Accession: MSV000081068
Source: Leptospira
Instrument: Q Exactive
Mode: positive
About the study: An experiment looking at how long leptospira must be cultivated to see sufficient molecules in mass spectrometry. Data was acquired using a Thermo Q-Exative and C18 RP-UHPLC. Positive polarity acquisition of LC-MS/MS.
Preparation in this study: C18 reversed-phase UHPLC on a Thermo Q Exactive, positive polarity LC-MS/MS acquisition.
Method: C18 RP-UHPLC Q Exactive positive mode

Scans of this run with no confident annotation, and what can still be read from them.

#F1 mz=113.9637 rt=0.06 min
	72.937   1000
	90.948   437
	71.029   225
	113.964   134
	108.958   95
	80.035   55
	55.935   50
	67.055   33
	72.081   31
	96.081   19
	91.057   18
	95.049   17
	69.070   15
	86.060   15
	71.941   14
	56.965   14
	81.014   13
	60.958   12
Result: Probably not a sample metabolite as such: iron adduct ion, FeC2H4NO+. (p = 0.97)

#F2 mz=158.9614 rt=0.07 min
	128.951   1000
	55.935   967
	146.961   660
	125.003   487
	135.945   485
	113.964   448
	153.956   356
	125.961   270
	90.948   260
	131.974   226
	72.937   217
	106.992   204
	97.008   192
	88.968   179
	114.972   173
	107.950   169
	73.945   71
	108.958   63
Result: Reads as inorganic or metal-containing ion. (p = 0.80)

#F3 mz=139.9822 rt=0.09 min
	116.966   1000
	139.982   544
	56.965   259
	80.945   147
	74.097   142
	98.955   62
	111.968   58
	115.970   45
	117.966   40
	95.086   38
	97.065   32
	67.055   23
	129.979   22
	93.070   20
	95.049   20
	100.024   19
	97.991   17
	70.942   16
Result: Reads as inorganic or metal-containing ion. This scan alone may not settle the call. (p = 0.78)

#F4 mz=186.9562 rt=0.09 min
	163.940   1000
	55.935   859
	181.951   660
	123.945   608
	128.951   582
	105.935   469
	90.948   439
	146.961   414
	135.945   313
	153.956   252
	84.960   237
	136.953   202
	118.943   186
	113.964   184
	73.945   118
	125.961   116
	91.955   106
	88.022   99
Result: Reads as inorganic or metal-containing ion. (p = 0.80)

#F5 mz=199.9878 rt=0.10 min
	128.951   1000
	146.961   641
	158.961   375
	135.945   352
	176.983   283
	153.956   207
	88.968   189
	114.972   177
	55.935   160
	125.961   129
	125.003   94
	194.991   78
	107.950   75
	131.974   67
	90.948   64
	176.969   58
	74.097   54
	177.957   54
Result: Reads as inorganic or metal-containing ion. (p = 0.80)

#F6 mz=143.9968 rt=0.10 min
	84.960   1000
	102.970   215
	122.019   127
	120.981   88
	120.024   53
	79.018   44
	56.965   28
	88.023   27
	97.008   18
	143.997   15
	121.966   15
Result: Reads as inorganic or metal-containing ion. (p = 0.80)

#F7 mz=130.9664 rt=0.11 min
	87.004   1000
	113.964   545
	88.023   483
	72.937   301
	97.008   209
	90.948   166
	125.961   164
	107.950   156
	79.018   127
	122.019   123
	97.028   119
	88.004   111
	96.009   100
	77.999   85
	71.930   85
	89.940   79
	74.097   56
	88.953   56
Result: Probably not a sample metabolite as such: iron adduct ion, FeC2H5NO2+. (p = 0.97)

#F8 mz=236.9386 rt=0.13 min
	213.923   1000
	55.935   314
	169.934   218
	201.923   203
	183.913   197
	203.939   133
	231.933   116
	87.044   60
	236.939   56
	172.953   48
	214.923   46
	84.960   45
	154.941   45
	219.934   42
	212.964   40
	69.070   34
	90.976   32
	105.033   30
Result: Reads as inorganic or metal-containing ion. (p = 0.80)

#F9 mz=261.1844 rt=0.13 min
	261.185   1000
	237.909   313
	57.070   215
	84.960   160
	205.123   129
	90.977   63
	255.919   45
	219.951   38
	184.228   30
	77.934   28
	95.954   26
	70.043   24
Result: Mass differences fit C4H8 to 205.123. No confident formula. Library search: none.

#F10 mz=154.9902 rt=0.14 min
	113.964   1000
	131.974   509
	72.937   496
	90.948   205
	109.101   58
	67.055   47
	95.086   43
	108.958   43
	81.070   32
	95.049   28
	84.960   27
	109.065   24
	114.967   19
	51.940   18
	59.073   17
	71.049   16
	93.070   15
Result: Reads as inorganic or metal-containing ion. (p = 0.80)

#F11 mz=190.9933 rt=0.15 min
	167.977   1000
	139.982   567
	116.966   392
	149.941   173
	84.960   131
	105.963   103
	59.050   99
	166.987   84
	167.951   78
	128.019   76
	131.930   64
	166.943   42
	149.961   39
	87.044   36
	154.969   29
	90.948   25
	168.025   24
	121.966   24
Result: Reads as inorganic or metal-containing ion. (p = 0.80)

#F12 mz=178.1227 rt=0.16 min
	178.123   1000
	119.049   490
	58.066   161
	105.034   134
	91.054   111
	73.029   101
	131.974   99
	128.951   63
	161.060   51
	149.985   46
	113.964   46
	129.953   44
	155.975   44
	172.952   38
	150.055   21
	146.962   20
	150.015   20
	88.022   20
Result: Likely trimethyl(phenacyl)azanium, C[N+](C)(C)CC(=O)c1ccccc1 (C11H16NO, [M]+). (p = 0.73).
Fragment ions: 58.066: C3H8N+ dimethyliminium; 91.054: C7H7+ loss of C4H9NO; 105.034: C7H5O+ benzoyl; 119.049: C8H7O+ (*CC(=O)c1ccccc1); 178.123: C11H16NO+ precursor
Ranked candidates for C11H16NO [M]+: trimethyl(phenacyl)azanium, C[N+](C)(C)CC(=O)c1ccccc1: 73%; something else: 27%

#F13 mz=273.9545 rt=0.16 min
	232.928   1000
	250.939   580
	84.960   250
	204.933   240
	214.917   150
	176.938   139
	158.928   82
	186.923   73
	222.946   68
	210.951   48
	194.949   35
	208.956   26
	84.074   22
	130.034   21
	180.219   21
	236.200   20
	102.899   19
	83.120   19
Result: Reads as inorganic or metal-containing ion. (p = 0.80)

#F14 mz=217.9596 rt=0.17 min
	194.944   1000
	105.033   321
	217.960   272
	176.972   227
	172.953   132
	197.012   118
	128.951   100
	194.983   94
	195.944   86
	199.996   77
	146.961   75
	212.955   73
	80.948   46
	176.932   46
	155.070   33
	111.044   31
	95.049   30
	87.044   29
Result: Reads as inorganic or metal-containing ion. (p = 0.80)

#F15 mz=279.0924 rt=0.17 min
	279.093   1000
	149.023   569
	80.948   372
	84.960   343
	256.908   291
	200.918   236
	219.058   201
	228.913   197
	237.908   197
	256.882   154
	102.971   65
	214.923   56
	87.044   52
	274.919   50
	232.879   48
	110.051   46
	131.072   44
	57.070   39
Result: Best ion formula, uncertain: C18H16OP+. This scan alone may not settle the call. Some main peaks are unassigned, so the spectrum may be mixed.

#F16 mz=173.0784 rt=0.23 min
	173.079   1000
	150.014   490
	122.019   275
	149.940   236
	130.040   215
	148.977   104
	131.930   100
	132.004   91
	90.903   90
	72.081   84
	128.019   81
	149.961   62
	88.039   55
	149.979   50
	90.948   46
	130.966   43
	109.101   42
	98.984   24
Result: Best ion formula, uncertain: C6H14NaO4+. The call may need more than this one scan. Some main peaks are unassigned, so the spectrum may be mixed.

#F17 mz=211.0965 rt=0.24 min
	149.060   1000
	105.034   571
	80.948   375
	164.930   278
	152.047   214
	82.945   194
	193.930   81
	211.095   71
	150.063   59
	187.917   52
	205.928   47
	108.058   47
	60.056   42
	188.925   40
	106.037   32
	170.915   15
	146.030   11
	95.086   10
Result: Likely 2-(2-Hydroxyethoxy)ethyl benzoate, O=C(OCCOCCO)c1ccccc1 (C11H14O4, [M+H]+). Likely class: Benzene and substituted derivatives. This scan alone may not settle the call. (p = 0.71).
Fragment ions: 105.034: C7H5O+ benzoyl; 149.060: C9H9O2+ (*CCOC(=O)c1ccccc1); 152.047: C8H8O3+•; 211.095: C11H15O4+ precursor
Ranked candidates for C11H14O4 [M+H]+: 2-(2-Hydroxyethoxy)ethyl benzoate, O=C(OCCOCCO)c1ccccc1: 71%; something else: 29%

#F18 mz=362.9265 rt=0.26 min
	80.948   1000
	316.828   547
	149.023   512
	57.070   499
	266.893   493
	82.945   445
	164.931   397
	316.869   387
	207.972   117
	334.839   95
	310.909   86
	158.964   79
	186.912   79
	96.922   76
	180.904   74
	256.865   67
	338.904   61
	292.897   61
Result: Reads as inorganic or metal-containing ion. (p = 0.65)

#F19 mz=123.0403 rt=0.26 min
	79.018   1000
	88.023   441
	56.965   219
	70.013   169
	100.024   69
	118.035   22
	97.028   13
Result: Probably not a sample metabolite as such: magnesium adduct ion, MgC4H7N2O+. This scan alone may not settle the call. (p = 0.73)

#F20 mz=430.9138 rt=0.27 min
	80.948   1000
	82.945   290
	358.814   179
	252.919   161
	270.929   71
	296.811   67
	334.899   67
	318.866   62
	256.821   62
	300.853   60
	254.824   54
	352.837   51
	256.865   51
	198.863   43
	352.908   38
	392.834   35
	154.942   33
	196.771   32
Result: Reads as inorganic or metal-containing ion. (p = 0.80)

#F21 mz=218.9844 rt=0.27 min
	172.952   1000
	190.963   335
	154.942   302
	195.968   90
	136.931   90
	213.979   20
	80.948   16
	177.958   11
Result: Reads as inorganic or metal-containing ion. (p = 0.80)

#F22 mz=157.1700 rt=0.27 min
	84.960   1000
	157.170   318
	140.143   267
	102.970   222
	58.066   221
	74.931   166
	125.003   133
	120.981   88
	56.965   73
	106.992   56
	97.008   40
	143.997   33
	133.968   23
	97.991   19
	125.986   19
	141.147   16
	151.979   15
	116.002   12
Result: Composition C9H21N2+; not identified further. Some main peaks are unassigned, so the spectrum may be mixed.

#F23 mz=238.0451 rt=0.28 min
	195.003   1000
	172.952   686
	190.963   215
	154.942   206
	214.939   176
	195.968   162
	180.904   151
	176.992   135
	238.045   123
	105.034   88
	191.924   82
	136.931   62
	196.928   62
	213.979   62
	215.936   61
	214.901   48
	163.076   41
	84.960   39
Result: Tentatively glycerol-3-phosphoethanolamine, NCCOP(=O)(O)OCC(O)CO (C5H14NO6P, [M+Na]+). Some main peaks are unassigned, so the spectrum may be mixed.

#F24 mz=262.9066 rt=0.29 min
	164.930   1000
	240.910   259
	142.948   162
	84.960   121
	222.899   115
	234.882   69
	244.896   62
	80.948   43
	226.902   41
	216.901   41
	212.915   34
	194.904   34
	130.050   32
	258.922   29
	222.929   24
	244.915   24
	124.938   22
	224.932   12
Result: Reads as inorganic or metal-containing ion. (p = 0.80)

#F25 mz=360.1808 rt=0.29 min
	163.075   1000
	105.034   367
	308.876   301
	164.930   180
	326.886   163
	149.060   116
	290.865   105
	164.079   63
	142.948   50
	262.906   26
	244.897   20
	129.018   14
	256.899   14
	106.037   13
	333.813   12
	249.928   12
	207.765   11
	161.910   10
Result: [M+NH4]+ of C20H22O5; a weak lead is Di(propylene glycol) dibenzoate, CC(COCC(C)OC(=O)c1ccccc1)OC(=O)c1ccccc1 or something close to it. This scan alone may not settle the call. (p = 0.61).
Fragment ions: 105.034: C7H5O+; 149.060: C9H9O2+; 163.075: C10H11O2+
Ranked candidates for C20H22O5 [M+NH4]+: Di(propylene glycol) dibenzoate, CC(COCC(C)OC(=O)c1ccccc1)OC(=O)c1ccccc1: 29%; 2-(2-benzoyloxypropoxy)propyl benzoate, CC(COC(=O)c1ccccc1)OCC(C)OC(=O)c1ccccc1: 15%; 2-(1-benzoyloxypropan-2-yloxy)propyl benzoate, CC(COC(=O)c1ccccc1)OC(C)COC(=O)c1ccccc1: 8%; 3-(3-benzoyloxypropoxy)propyl benzoate, O=C(OCCCOCCCOC(=O)c1ccccc1)c1ccccc1: 4%; something else: 44%
